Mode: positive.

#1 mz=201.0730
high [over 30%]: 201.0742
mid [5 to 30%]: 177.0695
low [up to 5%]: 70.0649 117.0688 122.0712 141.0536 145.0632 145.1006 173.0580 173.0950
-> By mass alone: 117.0688 C9H9+, 70.0649 C4H8N+. RT 54 s.

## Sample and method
Mass spectrometer: Q Exactive
Study design: Deep (>500 m) Pacific Ocean seawater samples from several sites were analysed for refractory dissolved organic matter by untargeted mass spectrometry. The design is descriptive across sampling sites, with blanks and standards as controls.
Run type: standard
Data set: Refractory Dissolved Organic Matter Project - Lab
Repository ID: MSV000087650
